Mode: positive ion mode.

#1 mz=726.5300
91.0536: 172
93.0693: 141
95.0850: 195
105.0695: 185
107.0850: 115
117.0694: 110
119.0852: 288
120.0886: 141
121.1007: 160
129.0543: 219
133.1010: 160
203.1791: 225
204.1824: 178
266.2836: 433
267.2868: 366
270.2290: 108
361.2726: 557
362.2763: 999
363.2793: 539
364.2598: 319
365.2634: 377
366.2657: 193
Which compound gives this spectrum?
Best ion formula, uncertain: C41H75NO7P+. The selected precursor is its M+2 isotope peak. It comes off at 19.9 min.

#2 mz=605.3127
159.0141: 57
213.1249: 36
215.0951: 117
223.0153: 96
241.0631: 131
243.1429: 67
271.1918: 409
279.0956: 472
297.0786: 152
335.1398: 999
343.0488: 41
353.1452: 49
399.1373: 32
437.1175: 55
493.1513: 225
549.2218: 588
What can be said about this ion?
The ion is C33H51O6P2+. A better scan would help confirm this. It comes off at 20.0 min.

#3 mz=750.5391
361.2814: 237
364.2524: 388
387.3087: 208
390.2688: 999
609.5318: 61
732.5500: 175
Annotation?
Best ion formula, uncertain: C43H77NO7P+. It comes off at 20.0 min.

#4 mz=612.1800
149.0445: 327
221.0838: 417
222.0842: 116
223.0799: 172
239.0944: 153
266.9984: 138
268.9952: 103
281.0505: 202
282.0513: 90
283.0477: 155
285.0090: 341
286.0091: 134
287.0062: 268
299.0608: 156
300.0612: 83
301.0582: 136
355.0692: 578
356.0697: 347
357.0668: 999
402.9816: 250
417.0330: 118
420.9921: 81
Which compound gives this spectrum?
Small ions: 149.0445 C5H9O5+. It comes off at 20.2 min.

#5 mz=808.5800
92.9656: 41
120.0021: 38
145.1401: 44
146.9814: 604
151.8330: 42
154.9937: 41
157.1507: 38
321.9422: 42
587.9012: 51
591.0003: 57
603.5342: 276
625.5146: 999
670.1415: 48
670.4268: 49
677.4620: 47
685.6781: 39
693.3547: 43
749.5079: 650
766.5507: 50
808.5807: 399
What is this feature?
Best ion formula, uncertain: C44H84NNaO8P+. It comes off at 20.6 min.
Assigned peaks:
m/z 808.5807 C44H84NNaO8P+ (precursor)
m/z 749.5079 C41H75NaO8P+ (C3H9N lost)
m/z 603.5342 C39H71O4+
m/z 154.9937 C4H4NaO5+
m/z 146.9814 C2H5NaO4P+

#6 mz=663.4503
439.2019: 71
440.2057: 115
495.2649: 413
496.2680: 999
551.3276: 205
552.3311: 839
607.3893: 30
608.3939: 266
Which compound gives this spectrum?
Likely Tris(2,4-di-tert-butylphenyl)phosphate, CC(C)(C)c1ccc(OP(=O)(Oc2ccc(C(C)(C)C)cc2C(C)(C)C)Oc2ccc(C(C)(C)C)cc2C(C)(C)C)c(C(C)(C)C)c1 (C42H63O4P, [M+H]+). It comes off at 20.9 min.

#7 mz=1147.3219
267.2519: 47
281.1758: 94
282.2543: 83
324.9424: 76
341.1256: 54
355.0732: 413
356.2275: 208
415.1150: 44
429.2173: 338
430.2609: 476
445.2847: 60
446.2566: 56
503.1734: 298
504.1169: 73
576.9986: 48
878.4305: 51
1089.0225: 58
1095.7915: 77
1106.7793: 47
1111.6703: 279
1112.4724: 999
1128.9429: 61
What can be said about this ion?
Best ion formula, uncertain: C54H60NaO26+. It comes off at 21.3 min.

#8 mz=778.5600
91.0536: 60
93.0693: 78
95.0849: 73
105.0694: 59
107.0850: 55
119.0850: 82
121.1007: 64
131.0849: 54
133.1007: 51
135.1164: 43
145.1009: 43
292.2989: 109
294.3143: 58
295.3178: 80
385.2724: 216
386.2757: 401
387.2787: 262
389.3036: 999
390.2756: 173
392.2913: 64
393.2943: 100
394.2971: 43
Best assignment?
Small ions: 133.1007 C10H13+, 131.0849 C10H11+, 121.1007 C9H13+, 119.0850 C9H11+, 107.0850 C8H11+, 105.0694 C8H9+, 95.0849 C7H11+, 93.0693 C7H9+, 91.0536 C7H7+. It comes off at 21.3 min.

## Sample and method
Species: Homo sapiens
Acquired on: LTQ Velos ETD
This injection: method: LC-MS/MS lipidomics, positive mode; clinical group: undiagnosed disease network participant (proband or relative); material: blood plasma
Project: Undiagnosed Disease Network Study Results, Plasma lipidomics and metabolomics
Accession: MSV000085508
